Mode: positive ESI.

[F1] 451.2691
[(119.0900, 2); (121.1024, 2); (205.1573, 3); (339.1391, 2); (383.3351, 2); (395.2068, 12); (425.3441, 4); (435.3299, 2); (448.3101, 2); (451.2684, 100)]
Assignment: Neutral losses: C4H8 to 395.2068. Low-mass fragments fit 121.1024 C9H13+. Retention 473 s.

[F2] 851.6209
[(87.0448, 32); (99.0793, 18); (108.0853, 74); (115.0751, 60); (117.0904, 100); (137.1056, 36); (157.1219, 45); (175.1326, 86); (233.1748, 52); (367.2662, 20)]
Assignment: Low-mass fragments fit 87.0448 C4H7O2+. Retention 621 s.

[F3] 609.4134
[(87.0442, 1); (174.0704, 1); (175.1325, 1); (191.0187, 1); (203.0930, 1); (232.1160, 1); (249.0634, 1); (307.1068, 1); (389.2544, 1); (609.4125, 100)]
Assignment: Reads as siloxane background ion. This scan alone may not settle the call. Retention 631 s.

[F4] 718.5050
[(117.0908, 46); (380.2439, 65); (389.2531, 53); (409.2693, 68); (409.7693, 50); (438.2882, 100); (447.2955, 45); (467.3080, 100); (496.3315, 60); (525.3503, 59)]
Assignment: Candidate ion formulas, none certain: C38H73NO9P+ (score 0.14, explains 73%). Retention 583 s.

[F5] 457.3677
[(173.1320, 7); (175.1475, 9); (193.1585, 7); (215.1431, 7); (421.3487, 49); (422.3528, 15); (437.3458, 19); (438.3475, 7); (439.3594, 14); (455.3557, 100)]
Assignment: Neutral losses: H2O to 439.3594, 2 H2O to 421.3487. Tentative composition C30H49O3+. This scan alone may not settle the call. Retention 485 s.

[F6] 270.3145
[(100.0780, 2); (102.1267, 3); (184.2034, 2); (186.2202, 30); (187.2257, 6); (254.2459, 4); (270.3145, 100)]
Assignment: The ion is C18H40N+. Likely class: Organonitrogen compounds. This scan alone may not settle the call. Retention 731 s.

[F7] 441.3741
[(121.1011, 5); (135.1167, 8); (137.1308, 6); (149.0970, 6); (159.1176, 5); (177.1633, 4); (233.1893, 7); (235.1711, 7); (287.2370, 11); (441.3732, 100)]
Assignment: Main product ions: 287.2370 C20H31O+, 135.1167 C10H15+. [M+H]+ of C30H48O2, probably 11-oxo-alpha-amyrin, CC1CCC2(C)CCC3(C)C(=CC(=O)C4C5(C)CCC(O)C(C)(C)C5CCC43C)C2C1C. Retention 539 s.
Structure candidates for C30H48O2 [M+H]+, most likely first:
0.70 11-oxo-alpha-amyrin, CC1CCC2(C)CCC3(C)C(=CC(=O)C4C5(C)CCC(O)C(C)(C)C5CCC43C)C2C1C
0.16 11-oxo-beta-amyrin, CC1(C)CCC2(C)CCC3(C)C(=CC(=O)C4C5(C)CCC(O)C(C)(C)C5CCC43C)C2C1
0.14 other

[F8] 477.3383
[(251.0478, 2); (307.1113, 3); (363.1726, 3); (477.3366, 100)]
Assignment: Tentative composition C30H46NaO3+. Another ion of the same compound would help confirm this. Retention 485 s.

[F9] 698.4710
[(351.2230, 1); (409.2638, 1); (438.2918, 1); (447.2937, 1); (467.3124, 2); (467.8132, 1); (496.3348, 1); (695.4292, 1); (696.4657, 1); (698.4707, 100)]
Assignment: Tentatively the lipid PC 30:4 (C38H68NO8P, [M+H]+). This scan alone may not settle the call. Retention 549 s.

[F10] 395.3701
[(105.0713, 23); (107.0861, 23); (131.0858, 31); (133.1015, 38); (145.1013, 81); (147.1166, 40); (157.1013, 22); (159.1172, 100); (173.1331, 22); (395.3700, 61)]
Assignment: Peaks explained: 159.1172 C12H15+, 147.1166 C11H15+, 145.1013 C11H13+. Ion C29H47+, likely [M+H-2H2O]+ of C29H50O2; structure open. Retention 467 s.

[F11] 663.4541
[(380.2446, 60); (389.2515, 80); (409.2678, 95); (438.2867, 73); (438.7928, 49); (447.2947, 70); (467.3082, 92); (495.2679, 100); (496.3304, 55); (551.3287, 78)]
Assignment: [M+H]+ of C42H63O4P; a weak lead is Tris(2,4-di-tert-butylphenyl)phosphate, CC(C)(C)c1ccc(OP(=O)(Oc2ccc(C(C)(C)C)cc2C(C)(C)C)Oc2ccc(C(C)(C)C)cc2C(C)(C)C)c(C(C)(C)C)c1 or something close to it. This scan alone may not settle the call. Retention 687 s.
Structure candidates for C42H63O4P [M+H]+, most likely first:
0.43 Tris(2,4-di-tert-butylphenyl)phosphate, CC(C)(C)c1ccc(OP(=O)(Oc2ccc(C(C)(C)C)cc2C(C)(C)C)Oc2ccc(C(C)(C)C)cc2C(C)(C)C)c(C(C)(C)C)c1
0.57 other

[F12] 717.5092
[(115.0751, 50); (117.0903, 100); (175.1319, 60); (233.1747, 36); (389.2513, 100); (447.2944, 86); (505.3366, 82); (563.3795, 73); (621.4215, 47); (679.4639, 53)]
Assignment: Candidate ion formulas, none certain: C46H69O6+ (score 0.20, explains 94%). Retention 557 s.

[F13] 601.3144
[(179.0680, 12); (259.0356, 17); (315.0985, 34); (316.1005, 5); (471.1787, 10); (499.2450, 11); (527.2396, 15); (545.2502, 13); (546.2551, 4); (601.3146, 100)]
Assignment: Neutral losses: C4H8 to 545.2502. Ion C28H51NaO10P+, likely [M+Na]+ of C28H51O10P; structure open. This scan alone may not settle the call. Retention 495 s.

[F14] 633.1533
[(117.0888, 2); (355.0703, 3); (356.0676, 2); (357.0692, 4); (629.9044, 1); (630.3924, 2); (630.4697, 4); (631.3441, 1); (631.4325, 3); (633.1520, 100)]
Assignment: Reads as siloxane background ion. This scan alone may not settle the call. Retention 544 s.

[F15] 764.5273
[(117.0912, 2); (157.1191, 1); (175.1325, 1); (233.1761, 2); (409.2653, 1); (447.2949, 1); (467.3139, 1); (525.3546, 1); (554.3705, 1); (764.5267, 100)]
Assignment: Tentative composition C43H75NO8P+. Retention 662 s.

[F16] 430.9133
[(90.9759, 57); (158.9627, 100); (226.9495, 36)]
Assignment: Reads as inorganic or metal-containing ion. Retention 729 s.

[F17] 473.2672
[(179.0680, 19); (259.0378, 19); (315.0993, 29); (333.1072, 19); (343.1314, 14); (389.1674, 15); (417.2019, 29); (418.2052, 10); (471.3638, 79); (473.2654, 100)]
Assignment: Neutral losses: C4H8 to 417.2019. Retention 488 s.

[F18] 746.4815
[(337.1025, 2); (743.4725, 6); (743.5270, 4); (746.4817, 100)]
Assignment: Tentative composition C42H69NO8P+. This scan alone may not settle the call. Retention 549 s.

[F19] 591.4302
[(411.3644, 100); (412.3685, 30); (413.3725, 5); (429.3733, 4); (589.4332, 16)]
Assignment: Neutral losses: C6H12O6 to 411.3644. Ion C35H59O7+, likely [M+H]+ of C35H58O7; structure open. This scan alone may not settle the call. Retention 480 s.
Structure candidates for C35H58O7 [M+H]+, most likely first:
0.43 CCC(CCC(C)C1CCC2C3C(=O)C=C4CC(OC5OC(CO)C(O)C(O)C5O)CCC4(C)C3CCC12C)C(C)C
0.57 other

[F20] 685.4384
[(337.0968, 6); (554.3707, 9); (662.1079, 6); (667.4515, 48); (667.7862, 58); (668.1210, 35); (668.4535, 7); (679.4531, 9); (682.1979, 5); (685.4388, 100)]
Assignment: The ion is C42H63NaO4P+. Another ion of the same compound would help confirm this. Much of the strong signal is not assigned to this ion. Retention 692 s.

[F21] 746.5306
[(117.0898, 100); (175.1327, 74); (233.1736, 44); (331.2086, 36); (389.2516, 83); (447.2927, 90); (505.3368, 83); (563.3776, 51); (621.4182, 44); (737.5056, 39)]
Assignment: Candidate ion formulas, none certain: C40H77NO9P+ (score 0.22, explains 91%). Retention 565 s.

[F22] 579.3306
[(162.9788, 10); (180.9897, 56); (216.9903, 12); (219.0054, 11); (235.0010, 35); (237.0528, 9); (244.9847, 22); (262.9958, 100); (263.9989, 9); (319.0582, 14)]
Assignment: Ion C28H52O10P+, likely [M+H]+ of C28H51O10P; structure open. This scan alone may not settle the call. Retention 496 s.
Structure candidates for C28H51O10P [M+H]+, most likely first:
0.13 CCCCOC(=O)CC(C(=O)OCCCC)P(=O)(OCCCC)C(CC(=O)OCCCC)C(=O)OCCCC (in silico)
0.87 other

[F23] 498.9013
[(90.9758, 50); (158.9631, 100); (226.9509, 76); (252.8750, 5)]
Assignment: Probably not a sample metabolite as such: salt cluster ion, C7H3O10F6Na6+. Retention 728 s.

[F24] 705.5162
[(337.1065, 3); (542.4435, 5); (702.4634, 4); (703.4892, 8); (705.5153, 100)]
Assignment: Tentative composition C37H74N2O8P+. This scan alone may not settle the call. Retention 523 s.

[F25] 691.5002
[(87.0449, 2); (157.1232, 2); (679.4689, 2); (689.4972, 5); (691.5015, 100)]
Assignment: Tentative composition C36H72N2O8P+. This scan alone may not settle the call. Retention 503 s.

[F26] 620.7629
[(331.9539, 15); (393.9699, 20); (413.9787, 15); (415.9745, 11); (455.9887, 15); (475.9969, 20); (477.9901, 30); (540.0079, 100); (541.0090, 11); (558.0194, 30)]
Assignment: Reads as inorganic or metal-containing ion. Retention 643 s.

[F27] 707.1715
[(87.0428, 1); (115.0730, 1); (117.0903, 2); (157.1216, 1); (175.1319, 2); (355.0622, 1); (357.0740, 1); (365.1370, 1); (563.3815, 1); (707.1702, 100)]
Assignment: Reads as siloxane background ion. This scan alone may not settle the call. Retention 575 s.

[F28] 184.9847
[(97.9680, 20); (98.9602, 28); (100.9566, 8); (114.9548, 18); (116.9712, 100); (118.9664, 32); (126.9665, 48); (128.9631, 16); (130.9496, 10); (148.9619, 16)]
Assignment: Reads as inorganic or metal-containing ion. Retention 732 s.

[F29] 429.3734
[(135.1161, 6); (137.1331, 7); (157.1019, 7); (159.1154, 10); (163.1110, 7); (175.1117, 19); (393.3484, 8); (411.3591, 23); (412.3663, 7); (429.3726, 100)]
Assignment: Peaks explained: 411.3591 C29H47O+, 393.3484 C29H45+, 175.1117 C12H15O+, 159.1154 C12H15+, 157.1019 C12H13+, 137.1331 C10H17+. [M+H]+ of C29H48O2; a weak lead is CCC(CCC(C)C1CCC2C3C(=O)C=C4CC(O)CCC4(C)C3CCC12C)C(C)C or something close to it. Retention 566 s.
Structure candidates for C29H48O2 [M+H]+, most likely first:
0.24 CCC(CCC(C)C1CCC2C3C(=O)C=C4CC(O)CCC4(C)C3CCC12C)C(C)C
0.10 6alpha-hydroxystigmast-4-en-3-one, CCC(CCC(C)C1CCC2C3CC(O)C4=CC(=O)CCC4(C)C3CCC12C)C(C)C
0.05 CCC(CCC(C)C1CCC2C3C(C=O)=C4CC(O)CCC4(C)C3CCC12C)C(C)C
0.61 other

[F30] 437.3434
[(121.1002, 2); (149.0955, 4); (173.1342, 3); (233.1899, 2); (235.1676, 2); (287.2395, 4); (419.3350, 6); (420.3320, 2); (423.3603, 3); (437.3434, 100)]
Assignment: Neutral losses: H2O to 419.3350. Peaks explained: 419.3350 C30H43O+, 149.0955 C10H13O+. Tentative composition C30H45O2+. Retention 536 s.

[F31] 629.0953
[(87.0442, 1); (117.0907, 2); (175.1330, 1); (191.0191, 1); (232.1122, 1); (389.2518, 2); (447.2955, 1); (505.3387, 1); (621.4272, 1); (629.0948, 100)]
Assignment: Reads as siloxane background ion. This scan alone may not settle the call. Retention 645 s.

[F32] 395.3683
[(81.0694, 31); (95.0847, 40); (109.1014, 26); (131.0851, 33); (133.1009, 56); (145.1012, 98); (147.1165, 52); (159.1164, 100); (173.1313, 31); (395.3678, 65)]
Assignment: Assigned ions: 159.1164 C12H15+, 147.1165 C11H15+, 145.1012 C11H13+, 133.1009 C10H13+. Tentative composition C29H47+. Retention 557 s.
Structure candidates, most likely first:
0.19 Ikshusterol, CCC(CCC(C)C1CCC2C3C(O)C=C4CC(O)CCC4(C)C3CCC12C)C(C)C as [M+H-2H2O]+
0.04 Stigmast-4-ene-3,6-diol, CCC(CCC(C)C1CCC2C3CC(O)C4=CC(O)CCC4(C)C3CCC12C)C(C)C as [M+H-2H2O]+
0.04 CCC(CCC(C)C1CCC2C3C=CC4=CC=CCC4(C)C3CCC12C)C(C)C as [M+H]+
0.73 other

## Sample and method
MS platform: maXis
Method: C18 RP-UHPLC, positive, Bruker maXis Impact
Run type: blank
Title: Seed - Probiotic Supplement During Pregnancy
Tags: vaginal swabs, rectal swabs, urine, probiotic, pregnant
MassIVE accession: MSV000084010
